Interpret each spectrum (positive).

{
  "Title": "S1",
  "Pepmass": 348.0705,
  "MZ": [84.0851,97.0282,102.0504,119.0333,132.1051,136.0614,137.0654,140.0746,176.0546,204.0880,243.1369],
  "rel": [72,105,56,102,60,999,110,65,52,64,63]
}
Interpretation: [M+H]+ of C10H14N5O7P, probably adenosine 5'-monophosphate, Nc1ncnc2c1ncn2C1OC(COP(=O)(O)O)C(O)C1O. Class: Purine nucleotides. Confidence 0.77. Retention 0.3 min.
Possible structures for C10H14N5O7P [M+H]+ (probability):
- adenosine 5'-monophosphate, Nc1ncnc2c1ncn2C1OC(COP(=O)(O)O)C(O)C1O 0.77
- 2'-Adenylic acid, Nc1ncnc2c1ncn2C1OC(CO)C(O)C1OP(=O)(O)O 0.05
- 3'-AMP, Nc1ncnc2c1ncn2C1OC(CO)C(OP(=O)(O)O)C1O 0.03
- something else 0.15
Assigned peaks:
- 119.0333 C4H7O4+
- 97.0282 C5H5O2+

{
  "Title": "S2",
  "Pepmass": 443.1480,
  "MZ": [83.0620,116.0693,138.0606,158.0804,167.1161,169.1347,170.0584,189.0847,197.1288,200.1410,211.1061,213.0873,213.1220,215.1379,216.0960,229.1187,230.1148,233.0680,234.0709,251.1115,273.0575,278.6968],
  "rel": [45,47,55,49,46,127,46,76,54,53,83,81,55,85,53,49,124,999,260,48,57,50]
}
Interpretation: [2M+Na]+ of C13H10N2O, probably Pyocyanin, C[n+]1c2ccccc2nc2c([O-])cccc21. This ion alone may not settle the call. Confidence 0.82. Retention 0.7 min.
Assigned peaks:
- 233.0680 C13H10N2NaO+
- 170.0584 C9H9NNaO+

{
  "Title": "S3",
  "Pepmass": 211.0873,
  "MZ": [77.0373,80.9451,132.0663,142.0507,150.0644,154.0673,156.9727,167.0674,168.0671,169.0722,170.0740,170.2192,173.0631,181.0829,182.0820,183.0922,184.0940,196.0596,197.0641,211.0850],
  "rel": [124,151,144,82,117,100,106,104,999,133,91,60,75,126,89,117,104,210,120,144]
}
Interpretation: C13H11N2O+; most likely C13H10N2O as [M+H]+. No structure assigned. Retention 1.4 min.

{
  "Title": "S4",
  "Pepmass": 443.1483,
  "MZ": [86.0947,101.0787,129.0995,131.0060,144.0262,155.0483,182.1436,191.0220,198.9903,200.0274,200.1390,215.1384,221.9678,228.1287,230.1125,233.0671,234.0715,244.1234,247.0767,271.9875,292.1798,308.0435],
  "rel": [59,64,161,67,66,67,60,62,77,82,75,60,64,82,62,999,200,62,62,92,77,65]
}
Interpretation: Best ion formula, uncertain: C26H20N4NaO2+. This ion alone may not settle the call. Confidence 0.52. Retention 2.7 min.
Assigned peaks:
- 247.0767 C17H11O2+
- 233.0671 C13H10N2NaO+
- 155.0483 C11H7O+

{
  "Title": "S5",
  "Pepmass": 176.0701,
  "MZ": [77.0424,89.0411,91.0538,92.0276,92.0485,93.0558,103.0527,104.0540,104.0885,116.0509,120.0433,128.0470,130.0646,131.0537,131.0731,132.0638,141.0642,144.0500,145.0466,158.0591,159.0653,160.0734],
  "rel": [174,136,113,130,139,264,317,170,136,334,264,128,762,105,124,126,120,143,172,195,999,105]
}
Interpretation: C10H10NO2+; most likely C10H9NO2 as [M+H]+. No structure assigned. Some main peaks are unassigned, so the spectrum may be mixed. Retention 3.0 min.

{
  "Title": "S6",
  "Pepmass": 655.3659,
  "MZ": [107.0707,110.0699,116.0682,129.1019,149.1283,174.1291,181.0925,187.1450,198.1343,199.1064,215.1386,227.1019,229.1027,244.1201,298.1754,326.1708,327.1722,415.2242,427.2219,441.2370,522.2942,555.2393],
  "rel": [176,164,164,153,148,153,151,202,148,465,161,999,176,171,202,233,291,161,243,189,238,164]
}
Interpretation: Small ions: 107.0707 C4H11O3+. Retention 3.4 min.

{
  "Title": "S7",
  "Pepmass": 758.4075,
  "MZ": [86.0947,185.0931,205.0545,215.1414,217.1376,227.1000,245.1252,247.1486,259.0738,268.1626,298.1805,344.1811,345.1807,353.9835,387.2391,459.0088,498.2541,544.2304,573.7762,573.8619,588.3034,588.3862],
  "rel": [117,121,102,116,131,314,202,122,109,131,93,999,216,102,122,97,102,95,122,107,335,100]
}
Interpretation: C37H56N7O10+; most likely C37H55N7O10 as [M+H]+. No structure assigned. This scan alone may not settle the call. Confidence 0.78. Retention 3.9 min.
Possible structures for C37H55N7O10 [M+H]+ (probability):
- CC(NC(=O)C(N)C(C)C)C(=O)N1CCCC1C(=O)NC(Cc1ccccc1)C(=O)N1CCCC1C(=O)NC(CCC(=O)O)C(=O)NC(C(=O)O)C(C)C (in silico) 0.16
- something else 0.84
Assigned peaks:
- 544.2304 C27H34N3O9+
- 298.1805 C19H24NO2+
- 268.1626 C8H22N5O5+
- 247.1486 C19H19+
- 245.1252 C9H17N4O4+
- 185.0931 C8H13N2O3+

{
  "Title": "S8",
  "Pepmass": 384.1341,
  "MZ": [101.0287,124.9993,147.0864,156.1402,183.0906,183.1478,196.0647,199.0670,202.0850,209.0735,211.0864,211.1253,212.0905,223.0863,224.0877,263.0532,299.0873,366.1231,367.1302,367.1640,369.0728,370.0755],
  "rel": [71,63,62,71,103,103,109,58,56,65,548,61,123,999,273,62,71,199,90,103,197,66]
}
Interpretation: Mass differences fit H2O to 366.1231. Candidate ion formulas, none certain: C18H21F3N3OS+ (83% of fragment height). The first would be C18H20F3N3OS as [M+H]+. If C18H21F3N3OS+: peaks explained: 366.1231 C18H19F3N3S+, 223.0863 C14H11N2O+, 211.0864 C13H11N2O+, 209.0735 C10H13N2OS+, 202.0850 C10H11F3N+, 183.1478 C10H19N2O+, 183.0906 C12H11N2+, 124.9993 C2H3F2N2S+. Retention 3.9 min.

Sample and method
Source given for the study: Homo sapiens
MS platform: maXis
Study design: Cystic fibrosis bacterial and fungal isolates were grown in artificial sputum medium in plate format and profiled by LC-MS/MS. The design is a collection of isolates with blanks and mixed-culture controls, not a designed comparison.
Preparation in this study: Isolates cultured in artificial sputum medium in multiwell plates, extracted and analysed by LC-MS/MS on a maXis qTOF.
Material: culture
Medium: artificial sputum medium
Data set: CF Strains ASM Media
MassIVE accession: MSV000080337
